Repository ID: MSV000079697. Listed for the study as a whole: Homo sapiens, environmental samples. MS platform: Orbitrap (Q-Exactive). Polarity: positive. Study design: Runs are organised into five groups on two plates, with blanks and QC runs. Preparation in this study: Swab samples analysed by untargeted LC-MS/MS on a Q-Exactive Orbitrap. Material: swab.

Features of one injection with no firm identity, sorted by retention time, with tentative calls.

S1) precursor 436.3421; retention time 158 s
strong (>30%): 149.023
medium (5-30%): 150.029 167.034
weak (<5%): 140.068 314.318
Likely formula C26H42O4 ([M+NH4]+, ion C26H46NO4+). Class: Benzene and substituted derivatives. Confidence 0.84.
Chance of each structure for C26H42O4 [M+NH4]+: Dinonyl phthalate, CCCCCCCCCOC(=O)c1ccccc1C(=O)OCCCCCCCCC 0.10 | dinonan-2-yl benzene-1,3-dicarboxylate, CCCCCCCC(C)OC(=O)c1cccc(C(=O)OC(C)CCCCCCC)c1 0.03 | Di(2,6-dimethyl-4-heptyl) phthalate, CC(C)CC(CC(C)C)OC(=O)c1ccccc1C(=O)OC(CC(C)C)CC(C)C 0.03 | something else 0.84
Peak formulas, by exact mass: 149.023 C8H5O3+ | 167.034 C8H7O4+

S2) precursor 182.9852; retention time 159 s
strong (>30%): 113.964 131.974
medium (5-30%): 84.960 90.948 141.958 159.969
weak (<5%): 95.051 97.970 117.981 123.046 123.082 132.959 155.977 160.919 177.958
Reads as inorganic or metal-containing ion. Confidence 0.80.

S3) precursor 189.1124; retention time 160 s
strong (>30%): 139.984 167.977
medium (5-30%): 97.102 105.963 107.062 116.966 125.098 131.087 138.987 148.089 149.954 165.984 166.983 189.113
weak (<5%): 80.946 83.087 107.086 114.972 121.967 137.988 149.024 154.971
Tentative composition C9H17O4+. Much of the strong signal is not assigned to this ion.

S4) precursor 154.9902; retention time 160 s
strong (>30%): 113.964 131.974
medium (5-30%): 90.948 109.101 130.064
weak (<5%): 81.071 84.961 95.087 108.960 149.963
Likely iron adduct ion: FeC4H7N2O+. Confidence 0.92.

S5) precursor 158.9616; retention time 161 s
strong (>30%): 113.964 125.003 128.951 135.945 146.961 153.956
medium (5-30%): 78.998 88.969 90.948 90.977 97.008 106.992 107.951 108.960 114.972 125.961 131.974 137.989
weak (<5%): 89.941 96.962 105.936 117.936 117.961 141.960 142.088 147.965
Reads as inorganic or metal-containing ion. Confidence 0.80.

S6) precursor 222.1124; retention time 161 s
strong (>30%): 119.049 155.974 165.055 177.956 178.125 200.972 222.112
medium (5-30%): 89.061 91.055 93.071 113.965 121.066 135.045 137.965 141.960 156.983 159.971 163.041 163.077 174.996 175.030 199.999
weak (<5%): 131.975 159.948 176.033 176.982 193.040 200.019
Composition C12H16NO3+; not identified further. Much of the strong signal is not assigned to this ion.

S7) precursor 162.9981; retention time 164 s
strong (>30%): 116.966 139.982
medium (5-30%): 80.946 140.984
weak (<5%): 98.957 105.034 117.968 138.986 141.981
Reads as inorganic or metal-containing ion. Confidence 0.80.

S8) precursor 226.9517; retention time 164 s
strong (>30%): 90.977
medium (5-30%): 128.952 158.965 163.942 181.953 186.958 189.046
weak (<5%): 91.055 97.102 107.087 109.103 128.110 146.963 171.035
Reads as inorganic or metal-containing ion. Confidence 0.80.

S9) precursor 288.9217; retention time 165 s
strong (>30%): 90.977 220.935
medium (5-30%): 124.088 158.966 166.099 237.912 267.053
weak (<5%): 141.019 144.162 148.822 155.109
Reads as inorganic or metal-containing ion. Confidence 0.80.

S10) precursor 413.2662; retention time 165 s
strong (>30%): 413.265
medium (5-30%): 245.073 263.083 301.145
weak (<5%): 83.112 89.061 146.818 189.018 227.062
Composition C24H38NaO4+; not identified further. A better scan would help confirm this.

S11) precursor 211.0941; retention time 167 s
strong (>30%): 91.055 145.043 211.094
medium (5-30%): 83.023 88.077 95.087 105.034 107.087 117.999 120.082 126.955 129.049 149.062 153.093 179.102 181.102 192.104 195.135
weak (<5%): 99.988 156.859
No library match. No confident formula.

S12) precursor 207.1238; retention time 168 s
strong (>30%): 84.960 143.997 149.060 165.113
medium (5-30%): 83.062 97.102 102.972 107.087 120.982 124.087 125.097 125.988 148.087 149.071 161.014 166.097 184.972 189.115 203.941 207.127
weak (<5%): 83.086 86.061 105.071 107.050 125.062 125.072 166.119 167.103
Tentative composition C10H15N4O+. This spectrum alone may not be enough to confirm it.

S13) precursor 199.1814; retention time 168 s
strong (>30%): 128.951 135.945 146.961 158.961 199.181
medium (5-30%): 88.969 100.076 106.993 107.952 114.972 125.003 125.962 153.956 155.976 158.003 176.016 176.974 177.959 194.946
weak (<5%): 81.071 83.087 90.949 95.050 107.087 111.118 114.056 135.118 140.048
Tentative composition C11H23N2O+. This spectrum alone may not be enough to confirm it. Much of the strong signal is not assigned to this ion.

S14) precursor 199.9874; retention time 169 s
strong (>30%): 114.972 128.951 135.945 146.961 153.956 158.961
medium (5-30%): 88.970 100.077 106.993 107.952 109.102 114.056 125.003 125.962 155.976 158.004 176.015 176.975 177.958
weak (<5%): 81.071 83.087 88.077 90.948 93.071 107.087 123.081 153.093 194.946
Reads as inorganic or metal-containing ion. Confidence 0.80.

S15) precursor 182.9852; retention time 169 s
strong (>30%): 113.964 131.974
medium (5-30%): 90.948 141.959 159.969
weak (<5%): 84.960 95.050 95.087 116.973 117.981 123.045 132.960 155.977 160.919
Reads as inorganic or metal-containing ion. Confidence 0.80.

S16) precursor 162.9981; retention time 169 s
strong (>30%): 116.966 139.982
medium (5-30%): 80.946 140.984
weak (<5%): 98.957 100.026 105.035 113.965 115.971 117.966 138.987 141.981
Reads as inorganic or metal-containing ion. Confidence 0.80.

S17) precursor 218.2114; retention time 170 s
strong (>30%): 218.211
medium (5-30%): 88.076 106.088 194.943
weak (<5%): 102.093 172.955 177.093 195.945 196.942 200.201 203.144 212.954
Composition C12H28NO2+; not identified further.

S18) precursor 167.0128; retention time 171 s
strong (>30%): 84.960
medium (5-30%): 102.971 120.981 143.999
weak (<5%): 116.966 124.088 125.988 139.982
Reads as inorganic or metal-containing ion. Confidence 0.80.

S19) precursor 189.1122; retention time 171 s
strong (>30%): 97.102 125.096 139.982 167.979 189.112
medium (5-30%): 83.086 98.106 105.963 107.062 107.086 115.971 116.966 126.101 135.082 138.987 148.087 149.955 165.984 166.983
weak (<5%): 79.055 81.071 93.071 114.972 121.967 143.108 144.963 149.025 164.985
Tentative composition C9H17O4+. Much of the strong signal is not assigned to this ion.
